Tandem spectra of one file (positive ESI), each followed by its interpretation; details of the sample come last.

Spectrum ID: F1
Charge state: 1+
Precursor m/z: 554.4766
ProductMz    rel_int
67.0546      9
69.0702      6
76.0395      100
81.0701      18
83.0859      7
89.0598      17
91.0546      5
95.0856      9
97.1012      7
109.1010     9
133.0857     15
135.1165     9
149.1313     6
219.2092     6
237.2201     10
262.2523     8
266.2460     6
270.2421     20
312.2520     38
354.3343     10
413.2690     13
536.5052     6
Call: [M+H]+ of C33H63NO5; a weak lead is CC(C)CCCCCCCCCCCC(=O)OC(CCCCCCCCCCC(C)C)CC(=O)NCC(=O)O or something close to it. Class: Carboxylic acids and derivatives. It comes off at 1389 s.
Peak assignments: m/z 67.0546 C5H7+; m/z 69.0702 C5H9+; m/z 76.0395 C2H6NO2+; m/z 81.0701 C6H9+; m/z 83.0859 C6H11+; m/z 91.0546 C7H7+; m/z 95.0856 C7H11+; m/z 97.1012 C7H13+; m/z 109.1010 C8H13+; m/z 135.1165 C10H15+; m/z 149.1313 C11H17+; m/z 237.2201 C16H29O+; m/z 262.2523 C18H32N+; m/z 270.2421 C16H32NO2+; m/z 312.2520 C18H34NO3+
Structure candidates for C33H63NO5 [M+H]+, most likely first: Topostin B-553, CCCCCCCCCCCCCC(CC(=O)NCC(=O)O)OC(=O)CCCCCCCCCCCC(C)C (14%); CC(C)CCCCCCCCCCCC(=O)OC(CCCCCCCCCCC(C)C)CC(=O)NCC(=O)O (9%); other (77%)

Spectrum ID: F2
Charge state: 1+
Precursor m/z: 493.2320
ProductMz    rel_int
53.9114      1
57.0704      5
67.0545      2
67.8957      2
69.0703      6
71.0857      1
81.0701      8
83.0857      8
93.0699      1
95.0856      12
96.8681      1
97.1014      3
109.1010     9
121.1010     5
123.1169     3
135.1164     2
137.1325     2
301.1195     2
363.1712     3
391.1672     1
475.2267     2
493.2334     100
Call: Small ions: 137.1325 C10H17+, 135.1164 C10H15+, 123.1169 C9H15+, 121.1010 C9H13+, 109.1010 C8H13+, 97.1014 C7H13+, 95.0856 C7H11+, 93.0699 C7H9+, 83.0857 C6H11+, 81.0701 C6H9+, 71.0857 C5H11+, 69.0703 C5H9+, 67.0545 C5H7+. Candidate ion formulas, none certain: C26H38O7P+ (83% of fragment height). It comes off at 1401 s.

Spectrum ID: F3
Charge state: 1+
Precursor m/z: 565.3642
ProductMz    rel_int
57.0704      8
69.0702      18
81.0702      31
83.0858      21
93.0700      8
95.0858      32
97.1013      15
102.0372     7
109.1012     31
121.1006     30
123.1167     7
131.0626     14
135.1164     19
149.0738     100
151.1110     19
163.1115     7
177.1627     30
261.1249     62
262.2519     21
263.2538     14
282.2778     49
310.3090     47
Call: Best ion formula, uncertain: C31H53N2O5S+. It comes off at 1396 s.
Peak assignments: m/z 57.0704 C4H9+; m/z 69.0702 C5H9+; m/z 81.0702 C6H9+; m/z 83.0858 C6H11+; m/z 93.0700 C7H9+; m/z 95.0858 C7H11+; m/z 97.1013 C7H13+; m/z 102.0372 C4H8NS+; m/z 109.1012 C8H13+; m/z 121.1006 C9H13+; m/z 123.1167 C9H15+; m/z 131.0626 C5H11N2S+; m/z 135.1164 C10H15+; m/z 149.0738 C5H13N2OS+; m/z 151.1110 C10H15O+; m/z 163.1115 C11H15O+; m/z 177.1627 C13H21+; m/z 262.2519 C18H32N+; m/z 282.2778 C18H36NO+; m/z 310.3090 C20H40NO+

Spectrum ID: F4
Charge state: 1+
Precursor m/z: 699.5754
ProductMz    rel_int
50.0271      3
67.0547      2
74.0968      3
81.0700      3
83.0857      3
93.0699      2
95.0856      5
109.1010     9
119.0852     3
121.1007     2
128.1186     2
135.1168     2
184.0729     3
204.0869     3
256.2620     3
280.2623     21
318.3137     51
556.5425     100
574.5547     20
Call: Small ions: 109.1010 C8H13+, 95.0856 C7H11+. Candidate ion formulas, none certain: C40H80N2O5P+ (94% of fragment height). It comes off at 1391 s.

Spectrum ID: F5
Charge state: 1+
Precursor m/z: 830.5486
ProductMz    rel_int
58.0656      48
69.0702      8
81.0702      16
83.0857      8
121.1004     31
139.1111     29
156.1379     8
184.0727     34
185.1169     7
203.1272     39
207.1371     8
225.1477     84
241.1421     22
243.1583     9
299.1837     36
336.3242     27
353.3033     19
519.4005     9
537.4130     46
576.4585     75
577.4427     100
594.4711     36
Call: Small ions: 156.1379 C9H18NO+, 121.1004 C9H13+, 83.0857 C6H11+, 81.0702 C6H9+, 69.0702 C5H9+, 58.0656 C3H8N+. It comes off at 1385 s.

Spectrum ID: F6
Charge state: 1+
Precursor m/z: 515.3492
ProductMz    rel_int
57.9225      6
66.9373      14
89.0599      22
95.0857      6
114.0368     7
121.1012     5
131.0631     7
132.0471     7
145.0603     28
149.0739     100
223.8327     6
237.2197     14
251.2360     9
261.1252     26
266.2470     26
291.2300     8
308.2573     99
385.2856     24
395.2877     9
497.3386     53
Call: C27H51N2O5S+; most likely C27H50N2O5S as [M+H]+. No structure assigned. A better scan would help confirm this. It comes off at 1389 s.
Peak assignments: m/z 95.0857 C7H11+; m/z 114.0368 C5H8NS+; m/z 121.1012 C9H13+; m/z 131.0631 C5H11N2S+; m/z 132.0471 C5H10NOS+; m/z 145.0603 C5H9N2O3+; m/z 149.0739 C5H13N2OS+; m/z 251.2360 C17H31O+; m/z 266.2470 C17H32NO+; m/z 308.2573 C19H34NO2+; m/z 385.2856 C24H37N2O2+; m/z 497.3386 C27H49N2O4S+ loss of H2O
Structure candidates for C27H50N2O5S [M+H]+, most likely first: CCCCCCC=CCCCCCCCC(=O)SCCNC(=O)CCNC(=O)C(O)C(C)(C)CO (in silico) (12%); other (88%)

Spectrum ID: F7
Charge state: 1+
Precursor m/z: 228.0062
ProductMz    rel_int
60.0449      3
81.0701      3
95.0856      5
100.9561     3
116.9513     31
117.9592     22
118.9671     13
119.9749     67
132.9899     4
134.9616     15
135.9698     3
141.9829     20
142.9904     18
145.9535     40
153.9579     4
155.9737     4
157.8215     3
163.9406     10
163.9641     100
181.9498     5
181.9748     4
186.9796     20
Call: Reads as inorganic or metal-containing ion. It comes off at 1392 s.

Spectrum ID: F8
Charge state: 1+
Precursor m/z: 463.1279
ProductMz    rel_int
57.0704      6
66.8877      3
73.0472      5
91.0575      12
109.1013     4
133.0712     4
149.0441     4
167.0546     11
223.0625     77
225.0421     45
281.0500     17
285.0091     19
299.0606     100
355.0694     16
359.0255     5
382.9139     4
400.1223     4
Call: Small ions: 57.0704 C4H9+. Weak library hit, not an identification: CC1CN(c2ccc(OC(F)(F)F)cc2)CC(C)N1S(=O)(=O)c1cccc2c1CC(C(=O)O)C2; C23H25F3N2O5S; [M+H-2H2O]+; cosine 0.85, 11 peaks. It comes off at 1383 s.

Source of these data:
Organism or sample type: Arcticibacterium luteifluviistationis
MS platform: Q Exactive Plus
Preparation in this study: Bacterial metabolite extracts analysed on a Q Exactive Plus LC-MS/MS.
Setting: Wadden Sea isolate
Material: bacterial metabolite extract
Study: microbeMASST submission MPI Bremen
Keywords: Bacteria, Metabolite extract
MassIVE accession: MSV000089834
